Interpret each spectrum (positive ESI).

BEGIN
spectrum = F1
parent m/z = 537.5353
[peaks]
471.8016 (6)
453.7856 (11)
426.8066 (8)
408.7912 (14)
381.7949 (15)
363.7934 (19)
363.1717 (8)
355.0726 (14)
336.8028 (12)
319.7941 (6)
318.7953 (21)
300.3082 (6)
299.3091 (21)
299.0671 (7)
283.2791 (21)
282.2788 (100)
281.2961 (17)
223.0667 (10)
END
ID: Likely N-[2-(hexadecanoylamino)ethyl]hexadecanamide, CCCCCCCCCCCCCCCC(=O)NCCNC(=O)CCCCCCCCCCCCCCC or a close isomer (C34H68N2O2, [M+H]+). Some main peaks are unassigned, so the spectrum may be mixed. RT = 10.6 min

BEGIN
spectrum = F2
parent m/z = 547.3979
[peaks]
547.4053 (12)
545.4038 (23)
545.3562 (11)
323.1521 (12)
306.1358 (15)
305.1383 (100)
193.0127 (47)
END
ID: Likely formula C33H54O6 ([M+H]+, ion C33H55O6+). RT = 10.7 min.
Ranked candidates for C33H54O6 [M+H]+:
  Tris(2-ethylhexyl)trimellitate, CCCCC(CC)COC(=O)c1ccc(C(=O)OCC(CC)CCCC)c(C(=O)OCC(CC)CCCC)c1, p=27%
  trioctyl benzene-1,2,4-tricarboxylate, CCCCCCCCOC(=O)c1ccc(C(=O)OCCCCCCCC)c(C(=O)OCCCCCCCC)c1, p=19%
  tris(6-methylheptyl) benzene-1,2,4-tricarboxylate, CC(C)CCCCCOC(=O)c1ccc(C(=O)OCCCCCC(C)C)c(C(=O)OCCCCCC(C)C)c1, p=5%
  trioctan-2-yl benzene-1,2,4-tricarboxylate, CCCCCCC(C)OC(=O)c1ccc(C(=O)OC(C)CCCCCC)c(C(=O)OC(C)CCCCCC)c1, p=4%
  none of these, p=45%
Assigned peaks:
  193.0127 = C9H5O5+
  305.1383 = C17H21O5+
  547.4053 = C33H55O6+ precursor

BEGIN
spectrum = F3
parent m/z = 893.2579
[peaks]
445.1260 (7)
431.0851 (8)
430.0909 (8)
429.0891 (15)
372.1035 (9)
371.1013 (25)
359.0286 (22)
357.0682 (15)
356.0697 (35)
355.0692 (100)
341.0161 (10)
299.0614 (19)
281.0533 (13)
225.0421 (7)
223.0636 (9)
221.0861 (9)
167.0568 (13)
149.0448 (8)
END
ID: Small ions: 167.0568 C6H7N4O2+, 149.0448 C5H9O5+. No confident formula. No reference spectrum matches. RT = 10.4 min

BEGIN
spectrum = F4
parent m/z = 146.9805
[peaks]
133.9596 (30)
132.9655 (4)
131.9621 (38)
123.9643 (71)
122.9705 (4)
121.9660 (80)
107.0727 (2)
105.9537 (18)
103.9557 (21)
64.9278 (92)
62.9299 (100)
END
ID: Reads as inorganic or metal-containing ion. RT = 12.1 min

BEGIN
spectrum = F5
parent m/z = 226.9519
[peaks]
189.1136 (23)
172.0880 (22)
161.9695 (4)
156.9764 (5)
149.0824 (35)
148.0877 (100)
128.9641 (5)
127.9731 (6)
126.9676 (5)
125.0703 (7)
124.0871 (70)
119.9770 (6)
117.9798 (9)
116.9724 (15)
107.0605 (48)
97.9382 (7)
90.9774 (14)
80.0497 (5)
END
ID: Reads as inorganic or metal-containing ion. This scan alone may not settle the call. RT = 12.2 min

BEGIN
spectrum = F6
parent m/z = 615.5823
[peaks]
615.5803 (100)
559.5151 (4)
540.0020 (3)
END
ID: Reads as inorganic or metal-containing ion. This scan alone may not settle the call. RT = 11.7 min

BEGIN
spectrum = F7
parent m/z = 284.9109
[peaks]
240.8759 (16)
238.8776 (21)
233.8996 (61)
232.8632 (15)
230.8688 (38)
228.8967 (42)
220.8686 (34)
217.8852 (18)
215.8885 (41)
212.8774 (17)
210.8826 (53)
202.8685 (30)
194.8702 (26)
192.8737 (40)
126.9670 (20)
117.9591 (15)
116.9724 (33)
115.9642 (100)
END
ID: Reads as inorganic or metal-containing ion. RT = 11.3 min

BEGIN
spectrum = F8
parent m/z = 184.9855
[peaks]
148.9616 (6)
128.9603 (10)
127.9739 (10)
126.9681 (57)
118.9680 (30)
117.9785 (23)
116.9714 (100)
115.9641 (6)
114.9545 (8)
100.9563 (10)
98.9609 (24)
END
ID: Reads as inorganic or metal-containing ion. RT = 11.5 min

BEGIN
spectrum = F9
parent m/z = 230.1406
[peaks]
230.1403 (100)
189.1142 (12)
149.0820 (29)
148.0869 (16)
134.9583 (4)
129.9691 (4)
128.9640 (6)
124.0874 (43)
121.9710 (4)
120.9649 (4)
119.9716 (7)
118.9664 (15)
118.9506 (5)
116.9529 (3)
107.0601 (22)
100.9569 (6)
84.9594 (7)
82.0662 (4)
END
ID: Best ion formula, uncertain: C12H16N5+. This scan alone may not settle the call. RT = 12.2 min.
Assigned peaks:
  107.0601 = C6H7N2+
  124.0874 = C6H10N3+
  148.0869 = C8H10N3+ loss of C4H6N2
  149.0820 = C7H9N4+ loss of C5H7N
  189.1142 = C10H13N4+ loss of C2H3N
  230.1403 = C12H16N5+ precursor

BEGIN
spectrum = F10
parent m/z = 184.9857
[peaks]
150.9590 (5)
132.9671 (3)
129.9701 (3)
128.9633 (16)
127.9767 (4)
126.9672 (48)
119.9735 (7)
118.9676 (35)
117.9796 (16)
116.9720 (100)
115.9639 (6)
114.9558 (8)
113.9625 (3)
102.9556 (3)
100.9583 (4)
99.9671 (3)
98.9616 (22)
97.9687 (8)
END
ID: Reads as inorganic or metal-containing ion. RT = 12.2 min

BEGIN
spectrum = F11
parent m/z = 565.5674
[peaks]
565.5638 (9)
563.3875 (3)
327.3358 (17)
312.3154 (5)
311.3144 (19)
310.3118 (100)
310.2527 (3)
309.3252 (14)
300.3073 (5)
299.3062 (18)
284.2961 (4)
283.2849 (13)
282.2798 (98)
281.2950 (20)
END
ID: Composition C36H73N2O2+; not identified further. RT = 10.2 min

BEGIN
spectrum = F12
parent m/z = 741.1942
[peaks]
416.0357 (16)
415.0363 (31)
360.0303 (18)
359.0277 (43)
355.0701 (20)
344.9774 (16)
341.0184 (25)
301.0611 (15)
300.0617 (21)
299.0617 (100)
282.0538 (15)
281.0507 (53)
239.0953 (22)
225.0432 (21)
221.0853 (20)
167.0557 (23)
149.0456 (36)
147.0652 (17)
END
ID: Small ions: 149.0456 C6H5N4O+, 147.0652 C6H11O4+. No confident formula. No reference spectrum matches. RT = 9.9 min

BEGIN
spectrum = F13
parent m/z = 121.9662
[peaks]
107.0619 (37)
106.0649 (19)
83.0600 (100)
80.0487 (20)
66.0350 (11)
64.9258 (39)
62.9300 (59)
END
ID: Reads as inorganic or metal-containing ion. This scan alone may not settle the call. RT = 12.1 min

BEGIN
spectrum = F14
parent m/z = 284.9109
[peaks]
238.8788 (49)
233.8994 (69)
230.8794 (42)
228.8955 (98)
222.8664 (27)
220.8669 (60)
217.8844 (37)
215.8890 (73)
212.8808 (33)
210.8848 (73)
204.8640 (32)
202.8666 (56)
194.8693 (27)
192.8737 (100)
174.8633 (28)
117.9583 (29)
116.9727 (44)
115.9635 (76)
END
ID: Reads as inorganic or metal-containing ion. RT = 10.8 min

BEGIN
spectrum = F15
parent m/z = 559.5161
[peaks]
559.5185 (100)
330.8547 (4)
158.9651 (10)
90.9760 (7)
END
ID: Reads as inorganic or metal-containing ion. This scan alone may not settle the call. RT = 11.9 min

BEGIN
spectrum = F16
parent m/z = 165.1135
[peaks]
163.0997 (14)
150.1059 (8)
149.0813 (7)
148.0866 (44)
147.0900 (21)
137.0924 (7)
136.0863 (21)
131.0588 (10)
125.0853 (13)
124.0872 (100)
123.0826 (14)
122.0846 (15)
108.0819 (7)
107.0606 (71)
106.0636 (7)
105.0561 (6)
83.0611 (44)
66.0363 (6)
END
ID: Best ion formula, uncertain: C8H13N4+. RT = 12.1 min.
Assigned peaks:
  83.0611 = C4H7N2+ loss of C4H6N2
  107.0606 = C6H7N2+ loss of C2H6N2
  122.0846 = C7H10N2+•
  124.0872 = C6H10N3+ loss of C2H3N
  136.0863 = C7H10N3+ loss of CH3N
  148.0866 = C8H10N3+ loss of NH3
  149.0813 = C7H9N4+ loss of CH4

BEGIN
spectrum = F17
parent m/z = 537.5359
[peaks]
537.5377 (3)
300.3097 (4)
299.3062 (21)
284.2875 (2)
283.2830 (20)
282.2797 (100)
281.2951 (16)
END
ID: [M+H]+ of C34H68N2O2; a weak lead is N-[2-(hexadecanoylamino)ethyl]hexadecanamide, CCCCCCCCCCCCCCCC(=O)NCCNC(=O)CCCCCCCCCCCCCCC or something close to it. RT = 11.4 min.
Ranked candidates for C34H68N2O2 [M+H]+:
  N-[2-(hexadecanoylamino)ethyl]hexadecanamide, CCCCCCCCCCCCCCCC(=O)NCCNC(=O)CCCCCCCCCCCCCCC, p=68%
  none of these, p=32%
Assigned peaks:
  281.2951 = C18H37N2+
  282.2797 = C18H36NO+
  299.3062 = C18H39N2O+
  537.5377 = C34H69N2O2+ precursor

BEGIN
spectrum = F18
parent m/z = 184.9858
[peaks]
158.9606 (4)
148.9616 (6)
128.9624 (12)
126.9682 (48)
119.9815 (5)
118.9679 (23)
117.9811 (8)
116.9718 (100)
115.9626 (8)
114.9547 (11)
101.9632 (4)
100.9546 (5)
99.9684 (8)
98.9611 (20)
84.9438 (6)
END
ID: Reads as inorganic or metal-containing ion. RT = 11.1 min

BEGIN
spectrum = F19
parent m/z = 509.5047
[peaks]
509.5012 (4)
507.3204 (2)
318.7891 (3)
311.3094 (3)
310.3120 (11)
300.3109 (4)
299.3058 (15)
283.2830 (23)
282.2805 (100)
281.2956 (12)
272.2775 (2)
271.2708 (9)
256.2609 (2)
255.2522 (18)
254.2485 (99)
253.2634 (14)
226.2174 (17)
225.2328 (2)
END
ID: Composition C32H65N2O2+; not identified further. Class: Fatty Acyls. RT = 10.6 min.
Assigned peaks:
  226.2174 = C14H28NO+
  253.2634 = C16H33N2+
  254.2485 = C16H32NO+
  281.2956 = C18H37N2+
  299.3058 = C18H39N2O+
  509.5012 = C32H65N2O2+ precursor

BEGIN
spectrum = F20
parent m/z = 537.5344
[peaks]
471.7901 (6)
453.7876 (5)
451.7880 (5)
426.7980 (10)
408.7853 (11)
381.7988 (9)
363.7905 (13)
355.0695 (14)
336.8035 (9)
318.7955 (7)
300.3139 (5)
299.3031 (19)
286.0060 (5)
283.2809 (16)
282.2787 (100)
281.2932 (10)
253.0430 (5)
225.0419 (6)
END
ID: [M+H]+ of C34H68N2O2; a weak lead is N-[2-(hexadecanoylamino)ethyl]hexadecanamide, CCCCCCCCCCCCCCCC(=O)NCCNC(=O)CCCCCCCCCCCCCCC or something close to it. Class: Fatty Acyls. RT = 10.1 min.
Ranked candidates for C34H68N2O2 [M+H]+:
  N-[2-(hexadecanoylamino)ethyl]hexadecanamide, CCCCCCCCCCCCCCCC(=O)NCCNC(=O)CCCCCCCCCCCCCCC, p=64%
  none of these, p=36%
Assigned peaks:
  282.2787 = C18H36NO+

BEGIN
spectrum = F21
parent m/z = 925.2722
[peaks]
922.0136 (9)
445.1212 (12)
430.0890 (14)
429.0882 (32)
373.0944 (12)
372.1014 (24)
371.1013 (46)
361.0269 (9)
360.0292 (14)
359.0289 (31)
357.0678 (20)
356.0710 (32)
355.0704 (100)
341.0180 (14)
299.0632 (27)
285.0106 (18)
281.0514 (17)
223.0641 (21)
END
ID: No confident formula. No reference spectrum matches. RT = 10.8 min

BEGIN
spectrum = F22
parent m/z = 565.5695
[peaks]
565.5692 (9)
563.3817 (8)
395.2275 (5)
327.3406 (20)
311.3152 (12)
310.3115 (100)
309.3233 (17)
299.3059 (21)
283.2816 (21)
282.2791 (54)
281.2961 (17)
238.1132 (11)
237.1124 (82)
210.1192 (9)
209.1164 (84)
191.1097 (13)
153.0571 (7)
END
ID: Likely N-[2-(hexadecanoylamino)ethyl]octadecanamide, CCCCCCCCCCCCCCCCCC(=O)NCCNC(=O)CCCCCCCCCCCCCCC or a close isomer (C36H72N2O2, [M+H]+). Some main peaks are unassigned, so the spectrum may be mixed. RT = 10.9 min

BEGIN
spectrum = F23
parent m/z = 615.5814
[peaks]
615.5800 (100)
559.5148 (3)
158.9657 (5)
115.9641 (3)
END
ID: Reads as inorganic or metal-containing ion. This scan alone may not settle the call. RT = 11.7 min

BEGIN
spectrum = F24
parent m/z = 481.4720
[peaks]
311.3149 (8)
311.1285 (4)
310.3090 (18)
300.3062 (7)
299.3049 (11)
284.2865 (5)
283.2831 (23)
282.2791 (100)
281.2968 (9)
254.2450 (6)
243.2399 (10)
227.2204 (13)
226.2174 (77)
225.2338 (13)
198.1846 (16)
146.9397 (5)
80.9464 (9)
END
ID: Ranked ion formulas (unconfirmed): C30H61N2O2+ (score 0.10, explains 28%). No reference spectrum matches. RT = 10.0 min

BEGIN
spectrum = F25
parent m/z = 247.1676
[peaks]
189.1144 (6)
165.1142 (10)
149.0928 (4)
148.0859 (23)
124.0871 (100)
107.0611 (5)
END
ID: Best ion formula, uncertain: C12H19N6+. RT = 12.1 min.
Assigned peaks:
  107.0611 = C6H7N2+
  124.0871 = C6H10N3+
  165.1142 = C8H13N4+ loss of C4H6N2
  189.1144 = C10H13N4+ loss of C2H6N2

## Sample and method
Sample origin: Acinonyx jubatus
Mass spectrometer: maXis
Treatment: diet transition phase 2
Extract: 50% methanol
Material: feces
Method: C18 UHPLC, maXis Q-TOF, positive mode
Dataset: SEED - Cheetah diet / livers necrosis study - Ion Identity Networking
